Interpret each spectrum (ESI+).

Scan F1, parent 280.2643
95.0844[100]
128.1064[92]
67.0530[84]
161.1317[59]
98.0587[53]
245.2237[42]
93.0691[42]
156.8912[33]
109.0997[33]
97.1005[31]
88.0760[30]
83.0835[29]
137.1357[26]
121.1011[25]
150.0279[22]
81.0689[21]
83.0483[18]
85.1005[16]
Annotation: Tentatively the lipid FA 18:2 amide (C18H33NO, [M+H]+). (p = 0.57). tR 514 s.
Peak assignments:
- 128.1064 = C7H14NO+
- 121.1011 = C9H13+
- 97.1005 = C7H13+
- 95.0844 = C7H11+
- 93.0691 = C7H9+
- 88.0760 = C4H10NO+
- 85.1005 = C6H13+
- 83.0483 = C5H7O+
- 81.0689 = C6H9+
- 67.0530 = C5H7+

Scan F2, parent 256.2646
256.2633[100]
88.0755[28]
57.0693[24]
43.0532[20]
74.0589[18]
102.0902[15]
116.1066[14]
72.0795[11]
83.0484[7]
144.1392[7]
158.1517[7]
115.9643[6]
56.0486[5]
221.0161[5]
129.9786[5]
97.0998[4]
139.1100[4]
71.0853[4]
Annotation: Ion C16H34NO+, likely [M+H]+ of C16H33NO; structure open. This scan alone may not settle the call. (p = 0.93). tR 517 s.
Peak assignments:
- 256.2633 = precursor
- 116.1066 = C6H14NO+
- 102.0902 = C5H12NO+
- 88.0755 = C4H10NO+
- 83.0484 = C5H7O+
- 74.0589 = C3H8NO+
- 71.0853 = C5H11+
- 57.0693 = C4H9+
- 56.0486 = C3H6N+
- 43.0532 = C3H7+

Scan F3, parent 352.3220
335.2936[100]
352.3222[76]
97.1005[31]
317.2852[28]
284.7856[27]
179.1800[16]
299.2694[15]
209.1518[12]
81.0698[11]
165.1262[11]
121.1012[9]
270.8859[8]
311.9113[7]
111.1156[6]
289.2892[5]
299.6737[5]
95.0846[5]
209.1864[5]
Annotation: Losses from the precursor: NH3 to 335.2936. Candidate ion formulas, none certain: C22H42NO2+ 0.86. The first would be C22H41NO2 as [M+H]+. Assuming C22H42NO2+: fragment formulas: 335.2936 C22H39O2+, 289.2892 C21H37+, 165.1262 C11H17O+, 121.1012 C9H13+, 111.1156 C8H15+, 97.1005 C7H13+, 95.0846 C7H11+, 81.0698 C6H9+. tR 517 s.

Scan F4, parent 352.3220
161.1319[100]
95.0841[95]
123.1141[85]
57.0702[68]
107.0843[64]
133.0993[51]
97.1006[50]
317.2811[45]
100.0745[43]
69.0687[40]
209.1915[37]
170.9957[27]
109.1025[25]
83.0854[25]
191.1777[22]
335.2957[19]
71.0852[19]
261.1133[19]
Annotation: Ion formula probably C22H42NO2+. tR 517 s.

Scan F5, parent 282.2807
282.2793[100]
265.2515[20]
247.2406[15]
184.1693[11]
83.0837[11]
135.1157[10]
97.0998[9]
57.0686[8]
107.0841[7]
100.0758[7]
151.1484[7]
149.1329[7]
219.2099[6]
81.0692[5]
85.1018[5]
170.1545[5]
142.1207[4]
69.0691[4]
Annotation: Ion C18H36NO+, likely [M+H]+ of C18H35NO; structure open. (p = 0.74). tR 518 s.
Peak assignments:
- 282.2793 = precursor
- 265.2515 = C18H33O+ (NH3 lost)
- 247.2406 = C18H31+ (H2O + NH3 lost)
- 219.2099 = C16H27+ (C2H9NO lost)
- 184.1693 = C11H22NO+ (C7H14 lost)
- 151.1484 = C11H19+
- 149.1329 = C11H17+
- 135.1157 = C10H15+
- 100.0758 = C5H10NO+
- 85.1018 = C6H13+
- 81.0692 = C6H9+
- 69.0691 = C5H9+

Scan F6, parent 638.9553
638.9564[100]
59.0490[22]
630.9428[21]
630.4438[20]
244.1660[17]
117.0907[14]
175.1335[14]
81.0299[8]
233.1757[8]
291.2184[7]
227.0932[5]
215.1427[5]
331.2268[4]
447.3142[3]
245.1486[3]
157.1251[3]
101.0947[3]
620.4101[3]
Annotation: By mass alone: 117.0907 C6H13O2+, 59.0490 C3H7O+. tR 518 s.

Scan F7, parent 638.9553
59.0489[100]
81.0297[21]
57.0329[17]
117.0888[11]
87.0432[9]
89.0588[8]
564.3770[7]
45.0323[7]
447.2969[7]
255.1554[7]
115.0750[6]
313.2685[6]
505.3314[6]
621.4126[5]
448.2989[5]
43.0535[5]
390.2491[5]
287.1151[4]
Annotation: By mass alone: 115.0750 C6H11O2+, 89.0588 C4H9O2+, 87.0432 C4H7O2+, 59.0489 C3H7O+, 57.0329 C3H5O+. tR 518 s.

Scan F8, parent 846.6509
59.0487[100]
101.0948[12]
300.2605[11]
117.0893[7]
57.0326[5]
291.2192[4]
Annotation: By mass alone: 59.0487 C3H7O+, 57.0326 C3H5O+. tR 522 s.

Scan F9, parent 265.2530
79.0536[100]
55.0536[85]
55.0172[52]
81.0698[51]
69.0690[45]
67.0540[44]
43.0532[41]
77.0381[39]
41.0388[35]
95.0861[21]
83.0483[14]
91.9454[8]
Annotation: Ion C18H33O+, likely [M+H]+ of C18H32O; structure open. (p = 0.71). tR 523 s.
Peak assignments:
- 95.0861 = C7H11+
- 83.0483 = C5H7O+
- 81.0698 = C6H9+
- 79.0536 = C6H7+
- 77.0381 = C6H5+
- 69.0690 = C5H9+
- 67.0540 = C5H7+
- 55.0536 = C4H7+
- 55.0172 = C3H3O+
- 43.0532 = C3H7+
- 41.0388 = C3H5+

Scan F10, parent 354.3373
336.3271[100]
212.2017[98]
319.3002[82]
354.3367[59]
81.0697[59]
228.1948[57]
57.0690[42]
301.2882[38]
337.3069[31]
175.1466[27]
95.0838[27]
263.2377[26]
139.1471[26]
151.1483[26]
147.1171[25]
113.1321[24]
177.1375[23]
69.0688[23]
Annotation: The ion is C22H44NO2+. (p = 0.96). tR 527 s.
Peak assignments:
- 354.3367 = precursor
- 301.2882 = C22H37+ (2 H2O + NH3 lost)
- 228.1948 = C13H26NO2+
- 175.1466 = C13H19+
- 151.1483 = C11H19+
- 147.1171 = C11H15+
- 139.1471 = C10H19+
- 113.1321 = C8H17+
- 81.0697 = C6H9+
- 69.0688 = C5H9+
- 57.0690 = C4H9+

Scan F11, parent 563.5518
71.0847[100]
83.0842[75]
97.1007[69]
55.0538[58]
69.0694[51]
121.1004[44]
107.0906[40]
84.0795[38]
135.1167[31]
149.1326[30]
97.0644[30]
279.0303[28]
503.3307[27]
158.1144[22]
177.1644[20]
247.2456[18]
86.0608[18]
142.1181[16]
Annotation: The ion is C36H71N2O2+. This scan alone may not settle the call. (p = 0.93). tR 529 s.
Peak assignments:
- 149.1326 = C11H17+
- 135.1167 = C10H15+
- 121.1004 = C9H13+
- 97.1007 = C7H13+
- 97.0644 = C6H9O+
- 71.0847 = C5H11+
- 69.0694 = C5H9+
- 55.0538 = C4H7+

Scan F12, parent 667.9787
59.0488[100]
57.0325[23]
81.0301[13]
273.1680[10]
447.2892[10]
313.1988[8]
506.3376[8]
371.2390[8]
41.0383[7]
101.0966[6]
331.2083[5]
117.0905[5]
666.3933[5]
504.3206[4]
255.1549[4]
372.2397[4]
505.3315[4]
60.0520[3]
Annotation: By mass alone: 117.0905 C6H13O2+, 59.0488 C3H7O+, 57.0325 C3H5O+, 41.0383 C3H5+. tR 531 s.

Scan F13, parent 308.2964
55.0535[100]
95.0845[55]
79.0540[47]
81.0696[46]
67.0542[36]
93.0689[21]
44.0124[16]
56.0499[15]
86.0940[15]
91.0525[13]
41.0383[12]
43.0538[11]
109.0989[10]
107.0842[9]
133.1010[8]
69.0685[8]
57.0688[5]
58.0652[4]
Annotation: Ion C20H38NO+, likely [M+H]+ of C20H37NO; structure open. (p = 0.83). tR 533 s.
Peak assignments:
- 133.1010 = C10H13+
- 107.0842 = C8H11+
- 95.0845 = C7H11+
- 93.0689 = C7H9+
- 81.0696 = C6H9+
- 79.0540 = C6H7+
- 67.0542 = C5H7+
- 57.0688 = C4H9+
- 56.0499 = C3H6N+
- 55.0535 = C4H7+
- 44.0124 = CH2NO+
- 43.0538 = C3H7+
- 41.0383 = C3H5+

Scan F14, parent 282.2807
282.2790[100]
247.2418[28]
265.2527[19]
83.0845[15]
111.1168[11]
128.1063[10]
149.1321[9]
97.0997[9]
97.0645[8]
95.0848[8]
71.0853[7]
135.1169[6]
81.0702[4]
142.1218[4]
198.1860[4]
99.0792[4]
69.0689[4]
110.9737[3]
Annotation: Tentatively the lipid FA 18:1 amide (C18H35NO, [M+H]+). (p = 0.58). tR 533 s.
Peak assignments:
- 282.2790 = precursor
- 265.2527 = C18H33O+ (NH3 lost)
- 247.2418 = C18H31+ (H2O + NH3 lost)
- 149.1321 = C11H17+
- 142.1218 = C8H16NO+
- 135.1169 = C10H15+
- 128.1063 = C7H14NO+
- 111.1168 = C8H15+
- 99.0792 = C6H11O+
- 97.0645 = C6H9O+
- 95.0848 = C7H11+
- 83.0845 = C6H11+
- 81.0702 = C6H9+
- 71.0853 = C5H11+
- 69.0689 = C5H9+

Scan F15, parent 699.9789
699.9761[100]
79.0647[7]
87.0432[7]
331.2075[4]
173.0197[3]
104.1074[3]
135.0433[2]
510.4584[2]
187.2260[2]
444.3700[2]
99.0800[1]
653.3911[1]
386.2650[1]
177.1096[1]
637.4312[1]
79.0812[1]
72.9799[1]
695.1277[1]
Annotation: By mass alone: 104.1074 C5H14NO+, 87.0432 C4H7O2+. tR 538 s.

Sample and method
Mass spectrometer: 6545 Q-TOF LC/MS
Sample: run type: blank
Title: Production of fungal quinones - problems and prospects MS data
